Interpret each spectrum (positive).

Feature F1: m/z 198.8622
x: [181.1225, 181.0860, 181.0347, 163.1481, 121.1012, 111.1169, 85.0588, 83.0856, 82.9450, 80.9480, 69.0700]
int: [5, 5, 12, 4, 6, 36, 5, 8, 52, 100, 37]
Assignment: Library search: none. Formula: undetermined. Eluted at 185 s.

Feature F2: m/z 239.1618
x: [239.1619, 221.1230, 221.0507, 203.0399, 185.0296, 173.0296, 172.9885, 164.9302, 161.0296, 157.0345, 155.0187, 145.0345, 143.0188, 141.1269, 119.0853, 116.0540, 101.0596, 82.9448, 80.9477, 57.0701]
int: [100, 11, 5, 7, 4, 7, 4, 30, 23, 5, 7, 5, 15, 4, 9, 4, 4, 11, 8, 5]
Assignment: Best ion formula, uncertain: C12H24NaO3+. This ion alone may not settle the call. Eluted at 177 s.

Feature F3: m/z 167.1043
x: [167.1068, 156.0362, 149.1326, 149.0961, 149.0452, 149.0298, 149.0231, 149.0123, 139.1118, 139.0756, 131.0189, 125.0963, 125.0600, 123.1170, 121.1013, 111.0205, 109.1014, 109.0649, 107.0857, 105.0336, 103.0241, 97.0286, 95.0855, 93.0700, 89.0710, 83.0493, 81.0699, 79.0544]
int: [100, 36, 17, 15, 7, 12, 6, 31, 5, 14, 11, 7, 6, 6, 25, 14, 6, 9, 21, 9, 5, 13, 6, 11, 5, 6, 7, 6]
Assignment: Composition C10H15O2+; not identified further. Eluted at 183 s.

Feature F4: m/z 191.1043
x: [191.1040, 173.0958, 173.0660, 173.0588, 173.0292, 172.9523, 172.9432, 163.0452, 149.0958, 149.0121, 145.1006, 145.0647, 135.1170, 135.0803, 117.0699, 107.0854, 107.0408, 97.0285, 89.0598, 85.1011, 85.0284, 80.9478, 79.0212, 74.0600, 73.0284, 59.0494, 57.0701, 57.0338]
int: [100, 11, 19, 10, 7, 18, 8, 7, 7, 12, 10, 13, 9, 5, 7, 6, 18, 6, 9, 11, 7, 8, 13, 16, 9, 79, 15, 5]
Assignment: Best ion formula, uncertain: C10H16NaO2+. This scan alone may not settle the call. Eluted at 179 s.

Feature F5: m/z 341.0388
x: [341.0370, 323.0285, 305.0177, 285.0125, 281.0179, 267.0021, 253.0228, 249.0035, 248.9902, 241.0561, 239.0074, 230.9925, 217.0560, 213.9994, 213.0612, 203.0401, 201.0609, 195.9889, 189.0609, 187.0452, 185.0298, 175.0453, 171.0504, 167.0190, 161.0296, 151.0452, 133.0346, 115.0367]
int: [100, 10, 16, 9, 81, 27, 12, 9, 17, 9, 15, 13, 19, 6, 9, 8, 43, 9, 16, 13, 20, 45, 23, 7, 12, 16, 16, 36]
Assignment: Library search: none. Formula: undetermined. Precursor loses H2O to 323.0285, 2 H2O to 305.0177, C2H4O2 to 281.0179. Eluted at 177 s.

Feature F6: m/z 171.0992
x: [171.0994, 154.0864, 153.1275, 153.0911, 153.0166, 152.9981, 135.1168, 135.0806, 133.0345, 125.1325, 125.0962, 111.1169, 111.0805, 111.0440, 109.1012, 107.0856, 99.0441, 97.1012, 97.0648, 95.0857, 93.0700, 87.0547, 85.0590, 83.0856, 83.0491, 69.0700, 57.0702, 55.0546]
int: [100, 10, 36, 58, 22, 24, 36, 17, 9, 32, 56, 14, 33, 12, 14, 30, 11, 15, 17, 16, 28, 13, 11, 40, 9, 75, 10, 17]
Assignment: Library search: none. Formula: undetermined. By mass alone: 111.0440 C6H7O2+, 99.0441 C5H7O2+, 97.0648 C6H9O+, 57.0702 C4H9+. Eluted at 176 s.

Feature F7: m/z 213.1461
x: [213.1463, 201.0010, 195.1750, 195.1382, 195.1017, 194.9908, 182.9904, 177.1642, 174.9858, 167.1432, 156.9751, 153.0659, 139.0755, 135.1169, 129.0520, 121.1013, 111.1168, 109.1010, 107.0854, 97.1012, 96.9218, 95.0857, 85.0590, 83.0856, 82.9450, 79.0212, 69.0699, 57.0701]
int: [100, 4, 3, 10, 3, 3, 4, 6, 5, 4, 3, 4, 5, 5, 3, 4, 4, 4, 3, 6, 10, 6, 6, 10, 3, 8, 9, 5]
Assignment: Best ion formula, uncertain: C10H22NaO3+. Eluted at 182 s.

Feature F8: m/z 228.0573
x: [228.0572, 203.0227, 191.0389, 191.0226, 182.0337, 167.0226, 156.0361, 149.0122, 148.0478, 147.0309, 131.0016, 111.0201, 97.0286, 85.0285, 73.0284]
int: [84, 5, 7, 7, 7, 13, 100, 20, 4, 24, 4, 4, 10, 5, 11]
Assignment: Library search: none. Formula: undetermined. By mass alone: 73.0284 C3H5O2+. Eluted at 177 s.

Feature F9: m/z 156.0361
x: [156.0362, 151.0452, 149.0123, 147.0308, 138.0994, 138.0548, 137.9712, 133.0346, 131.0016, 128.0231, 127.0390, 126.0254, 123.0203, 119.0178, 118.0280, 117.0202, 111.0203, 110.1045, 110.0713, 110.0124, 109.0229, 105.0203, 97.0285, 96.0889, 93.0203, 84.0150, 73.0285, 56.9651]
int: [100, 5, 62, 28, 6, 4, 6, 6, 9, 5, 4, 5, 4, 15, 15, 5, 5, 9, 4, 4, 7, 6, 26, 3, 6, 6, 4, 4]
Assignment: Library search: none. Formula: undetermined. Eluted at 180 s.

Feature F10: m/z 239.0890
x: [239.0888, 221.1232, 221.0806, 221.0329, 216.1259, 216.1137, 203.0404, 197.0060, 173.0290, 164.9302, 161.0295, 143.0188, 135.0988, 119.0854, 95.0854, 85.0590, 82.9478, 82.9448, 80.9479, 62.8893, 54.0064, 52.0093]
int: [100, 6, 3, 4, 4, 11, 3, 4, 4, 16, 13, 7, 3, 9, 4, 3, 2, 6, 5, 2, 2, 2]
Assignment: Best ion formula, uncertain: C10H16NaO5+. This ion alone may not settle the call. Eluted at 182 s.

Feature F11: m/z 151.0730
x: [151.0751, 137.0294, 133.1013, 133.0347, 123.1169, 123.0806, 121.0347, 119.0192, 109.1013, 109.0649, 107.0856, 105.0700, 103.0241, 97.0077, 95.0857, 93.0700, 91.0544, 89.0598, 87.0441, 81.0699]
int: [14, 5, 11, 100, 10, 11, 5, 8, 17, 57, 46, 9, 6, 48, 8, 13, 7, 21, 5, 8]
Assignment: Composition C9H11O2+; not identified further. Eluted at 176 s.

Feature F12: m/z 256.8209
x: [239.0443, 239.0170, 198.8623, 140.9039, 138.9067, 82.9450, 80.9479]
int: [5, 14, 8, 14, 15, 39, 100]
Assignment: Reads as inorganic or metal-containing ion. Eluted at 187 s.

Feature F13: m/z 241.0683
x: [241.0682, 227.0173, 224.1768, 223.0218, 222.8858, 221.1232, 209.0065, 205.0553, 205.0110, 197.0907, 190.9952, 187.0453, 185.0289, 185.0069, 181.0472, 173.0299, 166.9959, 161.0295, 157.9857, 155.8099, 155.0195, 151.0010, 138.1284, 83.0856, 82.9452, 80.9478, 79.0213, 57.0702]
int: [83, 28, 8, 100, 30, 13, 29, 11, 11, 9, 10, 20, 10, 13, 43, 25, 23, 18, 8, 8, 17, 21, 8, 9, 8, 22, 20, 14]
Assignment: Composition C9H14NaO6+; not identified further. Eluted at 180 s.

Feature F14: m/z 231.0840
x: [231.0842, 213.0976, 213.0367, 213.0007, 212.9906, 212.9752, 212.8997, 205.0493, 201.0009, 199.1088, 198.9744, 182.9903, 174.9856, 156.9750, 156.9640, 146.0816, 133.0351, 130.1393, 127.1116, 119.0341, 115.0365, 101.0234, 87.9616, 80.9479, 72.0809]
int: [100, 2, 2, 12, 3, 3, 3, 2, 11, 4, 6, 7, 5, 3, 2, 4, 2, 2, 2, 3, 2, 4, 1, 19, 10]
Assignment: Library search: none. Formula: undetermined. By mass alone: 119.0341 C4H7O4+, 72.0809 C4H10N+. Eluted at 184 s.

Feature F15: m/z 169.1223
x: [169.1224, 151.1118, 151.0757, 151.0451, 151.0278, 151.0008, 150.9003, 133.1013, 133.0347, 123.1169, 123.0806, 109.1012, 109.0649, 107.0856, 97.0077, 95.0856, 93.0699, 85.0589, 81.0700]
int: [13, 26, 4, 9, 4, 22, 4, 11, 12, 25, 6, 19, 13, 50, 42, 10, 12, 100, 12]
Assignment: Likely formula C10H16O2 ([M+H]+, ion C10H17O2+). Eluted at 181 s.

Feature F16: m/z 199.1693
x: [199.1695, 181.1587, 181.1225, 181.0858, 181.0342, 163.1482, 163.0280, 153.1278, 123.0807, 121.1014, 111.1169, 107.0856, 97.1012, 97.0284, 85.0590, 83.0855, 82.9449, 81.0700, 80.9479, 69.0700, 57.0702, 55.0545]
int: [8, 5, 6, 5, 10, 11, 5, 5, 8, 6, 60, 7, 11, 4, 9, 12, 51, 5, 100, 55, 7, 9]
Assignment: Composition C12H23O2+; not identified further. Eluted at 183 s.

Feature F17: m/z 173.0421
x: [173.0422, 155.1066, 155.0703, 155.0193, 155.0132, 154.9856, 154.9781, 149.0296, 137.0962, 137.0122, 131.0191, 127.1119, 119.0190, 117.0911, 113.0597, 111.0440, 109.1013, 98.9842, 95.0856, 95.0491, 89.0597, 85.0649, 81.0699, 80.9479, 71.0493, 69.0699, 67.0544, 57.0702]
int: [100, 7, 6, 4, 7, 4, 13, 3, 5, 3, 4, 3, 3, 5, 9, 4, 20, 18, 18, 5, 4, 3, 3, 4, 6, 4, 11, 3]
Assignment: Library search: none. Formula: undetermined. By mass alone: 89.0597 C4H9O2+, 71.0493 C4H7O+. Possible markers: 89.0597 (polyethylene glycol unit). Eluted at 179 s.

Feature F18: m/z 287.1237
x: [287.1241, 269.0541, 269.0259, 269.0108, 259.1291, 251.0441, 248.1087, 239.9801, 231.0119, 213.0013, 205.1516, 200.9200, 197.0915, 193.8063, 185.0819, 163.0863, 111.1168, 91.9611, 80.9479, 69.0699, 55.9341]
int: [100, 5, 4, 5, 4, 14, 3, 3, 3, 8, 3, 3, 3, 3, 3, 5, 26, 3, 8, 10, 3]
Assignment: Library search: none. Formula: undetermined. Precursor loses CO to 259.1291. By mass alone: 163.0863 C9H11N2O+, 111.1168 C8H15+, 69.0699 C5H9+. Eluted at 176 s.

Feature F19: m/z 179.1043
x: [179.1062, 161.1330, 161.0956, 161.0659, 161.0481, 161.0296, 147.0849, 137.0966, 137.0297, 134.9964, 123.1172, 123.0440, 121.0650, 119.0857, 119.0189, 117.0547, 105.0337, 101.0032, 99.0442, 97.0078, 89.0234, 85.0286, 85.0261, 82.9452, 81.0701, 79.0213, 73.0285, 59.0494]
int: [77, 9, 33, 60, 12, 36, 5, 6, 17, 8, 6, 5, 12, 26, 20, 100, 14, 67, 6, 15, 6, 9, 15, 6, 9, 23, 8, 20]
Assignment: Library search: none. Formula: undetermined. By mass alone: 121.0650 C8H9O+, 117.0547 C5H9O3+, 85.0286 C4H5O2+, 81.0701 C6H9+, 59.0494 C3H7O+. Eluted at 177 s.

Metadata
Listed for the study as a whole: Synechococcus, environmental samples
Mass spectrometer: Q Exactive HF
Preparation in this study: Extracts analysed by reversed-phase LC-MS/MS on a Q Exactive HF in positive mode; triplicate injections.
This injection: method: positive mode LC-MS/MS, Q Exactive HF
Dataset: DOM Interlab-LCMS 2021 - Lab24
Keywords: InterLab Study, DOM
Repository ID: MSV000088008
